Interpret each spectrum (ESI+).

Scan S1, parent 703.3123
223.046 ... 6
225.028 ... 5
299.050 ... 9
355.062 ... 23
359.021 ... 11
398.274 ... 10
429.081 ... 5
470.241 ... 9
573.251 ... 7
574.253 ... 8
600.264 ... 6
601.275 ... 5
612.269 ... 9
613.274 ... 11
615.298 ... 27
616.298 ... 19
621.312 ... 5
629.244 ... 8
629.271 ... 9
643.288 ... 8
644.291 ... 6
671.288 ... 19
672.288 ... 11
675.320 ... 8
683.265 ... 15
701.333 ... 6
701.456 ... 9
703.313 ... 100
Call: Ranked ion formulas (unconfirmed): C39H45F2N4O4S+, score 0.84. If right, neutral C39H44F2N4O4S, [M+H]+. If C39H45F2N4O4S+: main product ions: 675.320 C38H45F2N4O3S+, 671.288 C38H41F2N4O3S+, 621.312 C39H42FN2O4+, 470.241 C30H30F2N3+. RT 6.4 min.

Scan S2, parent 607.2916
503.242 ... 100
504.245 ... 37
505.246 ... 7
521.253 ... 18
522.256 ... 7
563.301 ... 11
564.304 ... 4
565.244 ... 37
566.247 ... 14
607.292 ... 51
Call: Mass differences fit C3H6 to 565.244, CO2 to 563.301. RT 6.4 min.

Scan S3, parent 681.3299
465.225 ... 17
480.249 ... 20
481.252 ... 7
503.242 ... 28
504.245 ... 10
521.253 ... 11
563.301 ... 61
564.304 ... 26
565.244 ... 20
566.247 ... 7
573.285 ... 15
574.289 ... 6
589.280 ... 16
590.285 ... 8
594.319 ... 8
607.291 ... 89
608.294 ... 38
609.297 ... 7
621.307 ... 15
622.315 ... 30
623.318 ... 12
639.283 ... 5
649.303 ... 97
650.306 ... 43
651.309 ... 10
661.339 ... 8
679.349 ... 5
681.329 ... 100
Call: Mass differences fit CH4O to 649.303, C2H4O2 to 621.307. RT 6.3 min.

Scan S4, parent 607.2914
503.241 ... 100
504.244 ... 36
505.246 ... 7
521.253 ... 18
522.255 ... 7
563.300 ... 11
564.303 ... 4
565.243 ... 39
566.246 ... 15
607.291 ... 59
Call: Mass differences fit C3H6 to 565.243, CO2 to 563.300. RT 6.4 min.

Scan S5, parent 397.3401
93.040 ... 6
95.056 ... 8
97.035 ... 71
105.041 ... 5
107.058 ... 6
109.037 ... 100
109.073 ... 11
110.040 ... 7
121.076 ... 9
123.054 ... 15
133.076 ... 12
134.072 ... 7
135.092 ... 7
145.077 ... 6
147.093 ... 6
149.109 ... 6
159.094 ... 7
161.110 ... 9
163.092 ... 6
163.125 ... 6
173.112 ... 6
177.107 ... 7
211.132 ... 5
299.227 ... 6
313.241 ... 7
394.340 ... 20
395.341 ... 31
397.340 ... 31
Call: Low-mass fragments fit 135.092 C8H11N2+, 133.076 C8H9N2+, 121.076 C7H9N2+. RT 6.9 min.

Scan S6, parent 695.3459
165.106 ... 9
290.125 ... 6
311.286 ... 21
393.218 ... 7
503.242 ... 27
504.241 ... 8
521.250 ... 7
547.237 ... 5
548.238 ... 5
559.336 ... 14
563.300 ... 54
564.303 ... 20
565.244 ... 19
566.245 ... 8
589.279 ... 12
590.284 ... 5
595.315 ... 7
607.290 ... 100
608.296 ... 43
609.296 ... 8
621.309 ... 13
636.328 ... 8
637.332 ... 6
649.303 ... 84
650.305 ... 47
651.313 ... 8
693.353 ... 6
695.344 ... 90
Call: Ion C40H47N4O7+, likely [M+H]+ of C40H46N4O7; structure open. RT 6.5 min.
Peak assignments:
  393.218 C24H29N2O3+
  547.237 C38H31N2O2+
  548.238 C30H34N3O7+
  565.244 C33H33N4O5+
  607.290 C36H39N4O5+
  649.303 C38H41N4O6+
  695.344 C40H47N4O7+ (precursor)
Possible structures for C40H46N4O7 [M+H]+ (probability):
  C=Cc1c(C)c2cc3nc(c4c5[nH]c(cc6nc(cc1[nH]2)C(C)=C6CC)c(C)c5C(=O)OC4(OCC)C(=O)OC)C(CCC(=O)OCCC)C3C (in silico): 15%
  none of these: 85%

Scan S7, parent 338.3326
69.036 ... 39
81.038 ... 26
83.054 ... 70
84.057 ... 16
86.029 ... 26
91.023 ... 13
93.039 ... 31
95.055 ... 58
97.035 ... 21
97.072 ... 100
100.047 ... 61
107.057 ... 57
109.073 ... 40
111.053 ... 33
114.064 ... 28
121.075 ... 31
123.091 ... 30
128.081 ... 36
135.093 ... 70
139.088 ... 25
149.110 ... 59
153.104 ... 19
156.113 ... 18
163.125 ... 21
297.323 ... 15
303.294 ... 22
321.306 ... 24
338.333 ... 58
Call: Mass differences fit NH3 to 321.306, H2O + NH3 to 303.294. RT 6.5 min.

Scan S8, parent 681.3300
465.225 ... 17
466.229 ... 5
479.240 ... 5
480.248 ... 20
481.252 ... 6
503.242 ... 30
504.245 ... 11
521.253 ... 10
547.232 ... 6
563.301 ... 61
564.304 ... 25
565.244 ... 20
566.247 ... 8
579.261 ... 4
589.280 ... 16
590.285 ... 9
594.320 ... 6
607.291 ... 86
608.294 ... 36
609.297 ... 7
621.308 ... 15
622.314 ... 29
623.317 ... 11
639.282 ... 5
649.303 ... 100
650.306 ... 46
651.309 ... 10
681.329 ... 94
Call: Mass differences fit CH4O to 649.303, C2H4O2 to 621.308. RT 6.3 min.

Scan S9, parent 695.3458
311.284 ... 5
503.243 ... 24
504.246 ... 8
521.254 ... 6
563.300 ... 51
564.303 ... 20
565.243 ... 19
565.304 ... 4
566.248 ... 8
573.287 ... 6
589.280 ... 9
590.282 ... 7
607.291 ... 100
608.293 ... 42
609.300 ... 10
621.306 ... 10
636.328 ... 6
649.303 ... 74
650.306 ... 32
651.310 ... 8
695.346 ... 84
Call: Ion C40H47N4O7+, likely [M+H]+ of C40H46N4O7; structure open. RT 6.5 min.
Peak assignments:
  565.243 C33H33N4O5+
  589.280 C36H37N4O4+
  607.291 C36H39N4O5+
  621.306 C37H41N4O5+
  649.303 C38H41N4O6+
  695.346 C40H47N4O7+ (precursor)
Possible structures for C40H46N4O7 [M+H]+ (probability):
  C=Cc1c(C)c2cc3nc(c4c5[nH]c(cc6nc(cc1[nH]2)C(C)=C6CC)c(C)c5C(=O)OC4(OCC)C(=O)OC)C(CCC(=O)OCCC)C3C (in silico): 15%
  none of these: 85%

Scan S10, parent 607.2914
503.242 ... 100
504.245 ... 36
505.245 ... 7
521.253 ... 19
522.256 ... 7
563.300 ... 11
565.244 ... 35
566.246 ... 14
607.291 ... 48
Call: Mass differences fit C3H6 to 565.244, CO2 to 563.300. RT 6.4 min.

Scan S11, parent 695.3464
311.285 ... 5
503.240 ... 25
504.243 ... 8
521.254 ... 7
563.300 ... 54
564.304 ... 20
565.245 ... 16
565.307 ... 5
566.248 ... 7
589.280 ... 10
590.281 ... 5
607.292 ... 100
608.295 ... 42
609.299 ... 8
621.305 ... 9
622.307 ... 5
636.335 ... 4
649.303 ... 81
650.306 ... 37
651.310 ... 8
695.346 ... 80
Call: Ion C40H47N4O7+, likely [M+H]+ of C40H46N4O7; structure open. RT 6.5 min.
Peak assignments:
  503.240 C29H33N3O5+•
  565.245 C33H33N4O5+
  589.280 C36H37N4O4+
  607.292 C36H39N4O5+
  621.305 C37H41N4O5+
  649.303 C38H41N4O6+
  695.346 C40H47N4O7+ (precursor)
Possible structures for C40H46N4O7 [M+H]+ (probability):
  C=Cc1c(C)c2cc3nc(c4c5[nH]c(cc6nc(cc1[nH]2)C(C)=C6CC)c(C)c5C(=O)OC4(OCC)C(=O)OC)C(CCC(=O)OCCC)C3C (in silico): 15%
  none of these: 85%

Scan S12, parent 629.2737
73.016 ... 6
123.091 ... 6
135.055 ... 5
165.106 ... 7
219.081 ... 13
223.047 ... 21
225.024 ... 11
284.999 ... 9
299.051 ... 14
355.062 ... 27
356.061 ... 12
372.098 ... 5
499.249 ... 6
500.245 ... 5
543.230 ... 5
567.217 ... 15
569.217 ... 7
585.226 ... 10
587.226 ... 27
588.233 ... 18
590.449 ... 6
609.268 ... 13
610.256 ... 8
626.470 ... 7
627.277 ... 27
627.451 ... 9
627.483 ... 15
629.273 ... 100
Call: Mass differences fit C3H6 to 587.226. Low-mass fragments fit 123.091 C7H11N2+. RT 6.5 min.

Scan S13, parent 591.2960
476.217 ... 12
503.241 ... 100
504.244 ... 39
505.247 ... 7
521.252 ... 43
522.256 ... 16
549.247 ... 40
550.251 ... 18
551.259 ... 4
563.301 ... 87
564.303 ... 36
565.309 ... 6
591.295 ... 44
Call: Mass differences fit CO to 563.301, C3H6 to 549.247. RT 6.3 min.

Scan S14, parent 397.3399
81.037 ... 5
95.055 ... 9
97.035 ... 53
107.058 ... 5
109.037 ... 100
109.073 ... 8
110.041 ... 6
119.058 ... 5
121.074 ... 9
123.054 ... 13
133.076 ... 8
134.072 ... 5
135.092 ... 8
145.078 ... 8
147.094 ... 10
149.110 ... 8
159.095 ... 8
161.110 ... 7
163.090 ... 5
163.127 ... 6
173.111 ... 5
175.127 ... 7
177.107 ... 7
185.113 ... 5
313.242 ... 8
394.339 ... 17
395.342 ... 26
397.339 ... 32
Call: Low-mass fragments fit 135.092 C8H11N2+, 133.076 C8H9N2+. RT 6.8 min.

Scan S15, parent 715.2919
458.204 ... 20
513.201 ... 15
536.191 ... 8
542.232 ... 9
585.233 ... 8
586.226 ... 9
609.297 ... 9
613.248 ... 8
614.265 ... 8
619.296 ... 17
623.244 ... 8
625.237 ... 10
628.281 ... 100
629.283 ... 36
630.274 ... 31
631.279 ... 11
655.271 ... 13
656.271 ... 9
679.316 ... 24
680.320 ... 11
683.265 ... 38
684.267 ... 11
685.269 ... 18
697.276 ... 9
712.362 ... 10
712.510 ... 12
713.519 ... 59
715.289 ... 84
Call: Mass differences fit CH4O to 683.265, HCl to 679.316, C2H4O2 to 655.271. RT 6.8 min.

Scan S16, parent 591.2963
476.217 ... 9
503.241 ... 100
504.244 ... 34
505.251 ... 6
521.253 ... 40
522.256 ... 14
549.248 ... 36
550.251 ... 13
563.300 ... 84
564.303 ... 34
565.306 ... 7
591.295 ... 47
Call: Mass differences fit CO to 563.300, C3H6 to 549.248. RT 6.3 min.

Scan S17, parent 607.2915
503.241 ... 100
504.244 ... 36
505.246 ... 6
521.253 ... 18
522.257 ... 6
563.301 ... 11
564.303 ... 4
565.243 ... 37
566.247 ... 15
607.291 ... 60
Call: Mass differences fit C3H6 to 565.243, CO2 to 563.301. RT 6.3 min.

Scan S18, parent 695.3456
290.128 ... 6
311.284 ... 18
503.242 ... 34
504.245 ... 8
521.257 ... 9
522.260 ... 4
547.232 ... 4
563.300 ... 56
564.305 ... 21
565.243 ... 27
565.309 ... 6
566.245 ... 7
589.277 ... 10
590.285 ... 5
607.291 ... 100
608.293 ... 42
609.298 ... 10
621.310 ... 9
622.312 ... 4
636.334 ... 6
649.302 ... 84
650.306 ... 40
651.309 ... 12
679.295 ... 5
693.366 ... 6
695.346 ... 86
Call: Ion C40H47N4O7+, likely [M+H]+ of C40H46N4O7; structure open. RT 6.5 min.
Peak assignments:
  521.257 C37H33N2O+
  565.243 C33H33N4O5+
  589.277 C33H39N3O7+•
  590.285 C33H40N3O7+
  607.291 C36H39N4O5+
  649.302 C38H41N4O6+
  695.346 C40H47N4O7+ (precursor)
Possible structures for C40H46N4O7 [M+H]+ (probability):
  C=Cc1c(C)c2cc3nc(c4c5[nH]c(cc6nc(cc1[nH]2)C(C)=C6CC)c(C)c5C(=O)OC4(OCC)C(=O)OC)C(CCC(=O)OCCC)C3C (in silico): 15%
  none of these: 85%

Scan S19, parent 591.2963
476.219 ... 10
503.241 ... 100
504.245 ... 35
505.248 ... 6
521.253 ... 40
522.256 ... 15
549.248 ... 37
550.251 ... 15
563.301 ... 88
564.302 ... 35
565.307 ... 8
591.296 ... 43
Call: Mass differences fit CO to 563.301, C3H6 to 549.248. RT 6.4 min.

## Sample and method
Sample origin: Moorena bouillonii
Mass spectrometer: impact HD
This injection: shrimp association: shrimp; latitude and longitude as deposited: 15.16 N, 145.76 E; setting: Saipan; extract: dichloromethane-methanol (2:1); material: cyanobacterial biomass
Dataset: Moorena bouillonii extracts
